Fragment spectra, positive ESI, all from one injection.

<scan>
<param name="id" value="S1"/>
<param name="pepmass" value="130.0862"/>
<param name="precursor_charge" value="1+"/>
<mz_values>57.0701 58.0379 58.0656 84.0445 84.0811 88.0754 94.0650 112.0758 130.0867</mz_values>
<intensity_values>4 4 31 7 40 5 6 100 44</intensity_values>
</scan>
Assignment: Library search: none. No formula scored well. By mass alone: 112.0758 C6H10NO+, 84.0811 C5H10N+, 84.0445 C4H6NO+. Often a marker: 84.0811 (lysine or pipecolate immonium); isomers are possible. RT = 6.9 min

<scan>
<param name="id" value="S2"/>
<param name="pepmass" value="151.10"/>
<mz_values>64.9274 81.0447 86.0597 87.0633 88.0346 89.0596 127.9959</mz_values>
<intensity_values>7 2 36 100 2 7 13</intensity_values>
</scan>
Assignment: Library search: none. No formula scored well. By mass alone: 86.0597 C4H8NO+. RT = 6.9 min

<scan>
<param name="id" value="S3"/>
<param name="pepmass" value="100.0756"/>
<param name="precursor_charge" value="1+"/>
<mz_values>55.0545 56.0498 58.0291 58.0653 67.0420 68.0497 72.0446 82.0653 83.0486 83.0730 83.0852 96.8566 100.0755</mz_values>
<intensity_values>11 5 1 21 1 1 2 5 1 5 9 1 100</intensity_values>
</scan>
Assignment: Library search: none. No formula scored well. By mass alone: 82.0653 C5H8N+, 72.0446 C3H6NO+, 68.0497 C4H6N+, 58.0653 C3H8N+, 58.0291 C2H4NO+, 56.0498 C3H6N+, 55.0545 C4H7+. RT = 6.9 min

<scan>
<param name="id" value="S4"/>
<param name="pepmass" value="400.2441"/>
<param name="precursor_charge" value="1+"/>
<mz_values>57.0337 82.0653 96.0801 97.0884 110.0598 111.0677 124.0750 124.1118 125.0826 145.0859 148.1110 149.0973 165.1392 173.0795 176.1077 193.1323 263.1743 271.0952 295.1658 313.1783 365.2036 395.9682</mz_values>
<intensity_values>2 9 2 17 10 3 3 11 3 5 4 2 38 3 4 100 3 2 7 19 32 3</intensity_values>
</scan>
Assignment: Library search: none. No formula scored well. By mass alone: 124.1118 C8H14N+, 110.0598 C6H8NO+, 82.0653 C5H8N+. RT = 7.0 min

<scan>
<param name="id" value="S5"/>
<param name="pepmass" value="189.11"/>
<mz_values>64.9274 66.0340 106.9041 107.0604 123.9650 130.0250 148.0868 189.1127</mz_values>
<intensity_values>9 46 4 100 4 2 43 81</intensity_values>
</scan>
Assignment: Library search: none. No formula scored well. By mass alone: 107.0604 C6H7N2+, 66.0340 C4H4N+. RT = 7.0 min

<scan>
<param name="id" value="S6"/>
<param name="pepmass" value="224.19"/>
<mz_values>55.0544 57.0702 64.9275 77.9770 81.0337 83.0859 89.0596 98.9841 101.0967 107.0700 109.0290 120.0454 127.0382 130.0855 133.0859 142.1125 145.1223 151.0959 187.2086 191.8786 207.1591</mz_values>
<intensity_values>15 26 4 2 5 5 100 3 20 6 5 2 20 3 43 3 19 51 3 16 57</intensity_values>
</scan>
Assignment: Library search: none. No formula scored well. RT = 6.9 min

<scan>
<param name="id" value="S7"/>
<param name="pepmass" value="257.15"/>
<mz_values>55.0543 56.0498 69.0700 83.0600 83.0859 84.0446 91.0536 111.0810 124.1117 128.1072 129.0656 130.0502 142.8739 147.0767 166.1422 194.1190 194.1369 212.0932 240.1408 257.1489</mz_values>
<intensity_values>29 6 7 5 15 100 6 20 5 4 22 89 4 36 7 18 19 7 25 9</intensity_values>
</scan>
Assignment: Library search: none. No formula scored well. By mass alone: 147.0767 C5H11N2O3+, 130.0502 C5H8NO3+, 129.0656 C5H9N2O2+, 124.1117 C8H14N+, 84.0446 C4H6NO+, 83.0859 C6H11+, 83.0600 C4H7N2+, 69.0700 C5H9+, 56.0498 C3H6N+, 55.0543 C4H7+. Often a marker: 84.0446 (glutamate or glutamine fragment); isomers are possible. RT = 7.0 min

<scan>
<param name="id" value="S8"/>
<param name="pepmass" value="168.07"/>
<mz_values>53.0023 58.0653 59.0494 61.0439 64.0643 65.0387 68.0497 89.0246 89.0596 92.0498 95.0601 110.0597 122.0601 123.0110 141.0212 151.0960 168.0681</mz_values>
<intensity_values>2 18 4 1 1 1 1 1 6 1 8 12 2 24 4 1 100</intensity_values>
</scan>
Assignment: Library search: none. No formula scored well. By mass alone: 95.0601 C5H7N2+, 92.0498 C6H6N+, 89.0596 C4H9O2+, 59.0494 C3H7O+, 58.0653 C3H8N+. Often a marker: 89.0596 (polyethylene glycol unit); isomers are possible. RT = 7.0 min

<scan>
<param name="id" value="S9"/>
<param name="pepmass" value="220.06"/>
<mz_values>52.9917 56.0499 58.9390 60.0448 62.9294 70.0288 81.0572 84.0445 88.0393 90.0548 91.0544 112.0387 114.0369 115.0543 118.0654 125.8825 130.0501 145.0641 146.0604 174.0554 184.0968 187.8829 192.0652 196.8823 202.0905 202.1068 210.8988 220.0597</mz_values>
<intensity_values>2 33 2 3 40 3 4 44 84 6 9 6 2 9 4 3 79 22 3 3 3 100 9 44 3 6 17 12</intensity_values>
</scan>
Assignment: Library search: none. No formula scored well. By mass alone: 130.0501 C5H8NO3+, 115.0543 C9H7+, 112.0387 C5H6NO2+, 91.0544 C7H7+, 88.0393 C3H6NO2+, 84.0445 C4H6NO+, 56.0499 C3H6N+. Often a marker: 84.0445 (glutamate or glutamine fragment); isomers are possible. RT = 7.0 min

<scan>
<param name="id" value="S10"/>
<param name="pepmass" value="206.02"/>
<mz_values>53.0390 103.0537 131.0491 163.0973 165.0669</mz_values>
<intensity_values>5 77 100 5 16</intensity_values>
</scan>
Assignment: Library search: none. No formula scored well. By mass alone: 53.0390 C4H5+. RT = 7.0 min

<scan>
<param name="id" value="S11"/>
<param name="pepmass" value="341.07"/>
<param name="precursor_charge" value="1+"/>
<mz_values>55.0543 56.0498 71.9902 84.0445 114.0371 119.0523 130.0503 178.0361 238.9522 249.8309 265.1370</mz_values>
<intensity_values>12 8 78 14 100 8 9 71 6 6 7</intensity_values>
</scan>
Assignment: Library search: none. No formula scored well. By mass alone: 130.0503 C5H8NO3+, 84.0445 C4H6NO+, 56.0498 C3H6N+, 55.0543 C4H7+. RT = 7.0 min

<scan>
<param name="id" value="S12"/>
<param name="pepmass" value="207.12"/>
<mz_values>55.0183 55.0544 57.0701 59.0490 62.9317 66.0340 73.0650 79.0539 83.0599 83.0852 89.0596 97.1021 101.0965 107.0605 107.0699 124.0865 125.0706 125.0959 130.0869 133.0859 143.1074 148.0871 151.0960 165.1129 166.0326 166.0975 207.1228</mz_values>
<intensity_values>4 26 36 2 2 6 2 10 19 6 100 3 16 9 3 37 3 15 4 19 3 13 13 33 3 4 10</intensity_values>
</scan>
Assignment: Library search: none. No formula scored well. By mass alone: 133.0859 C6H13O3+, 124.0865 C6H10N3+, 83.0852 C6H11+, 83.0599 C4H7N2+, 79.0539 C6H7+, 66.0340 C4H4N+, 57.0701 C4H9+, 55.0544 C4H7+. Often a marker: 133.0859 (polyethylene glycol unit); isomers are possible. RT = 7.0 min

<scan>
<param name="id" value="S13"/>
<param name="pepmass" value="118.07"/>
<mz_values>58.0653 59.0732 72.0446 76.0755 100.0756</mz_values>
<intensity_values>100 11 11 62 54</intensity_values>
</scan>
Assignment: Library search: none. No formula scored well. By mass alone: 58.0653 C3H8N+. RT = 6.9 min

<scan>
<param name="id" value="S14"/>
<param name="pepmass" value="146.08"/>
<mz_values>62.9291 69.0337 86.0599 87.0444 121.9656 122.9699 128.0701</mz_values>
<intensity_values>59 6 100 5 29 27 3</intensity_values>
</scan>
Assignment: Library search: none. No formula scored well. By mass alone: 86.0599 C4H8NO+, 69.0337 C4H5O+. RT = 6.9 min

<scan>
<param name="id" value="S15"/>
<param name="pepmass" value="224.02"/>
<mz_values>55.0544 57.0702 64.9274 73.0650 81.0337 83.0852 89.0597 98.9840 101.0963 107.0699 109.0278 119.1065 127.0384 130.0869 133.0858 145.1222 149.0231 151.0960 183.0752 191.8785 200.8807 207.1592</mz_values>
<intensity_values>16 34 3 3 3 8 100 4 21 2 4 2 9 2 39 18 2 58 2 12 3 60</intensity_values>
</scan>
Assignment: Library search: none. No formula scored well. By mass alone: 127.0384 C6H7O3+. RT = 7.0 min

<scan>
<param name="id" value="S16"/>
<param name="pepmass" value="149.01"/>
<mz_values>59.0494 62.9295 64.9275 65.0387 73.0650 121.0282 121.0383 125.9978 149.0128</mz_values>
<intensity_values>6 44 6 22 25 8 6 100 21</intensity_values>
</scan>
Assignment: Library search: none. No formula scored well. RT = 6.9 min

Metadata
Species: Homo sapiens
Mass spectrometer: Q Exactive
Method: pHILIC, Q Exactive, positive mode MS/MS
Clinical group: resistant hypertension patients
Smoking: ExSmoker
Material: urine
Extract: chloroform/methanol/water (1:3:1)
Title: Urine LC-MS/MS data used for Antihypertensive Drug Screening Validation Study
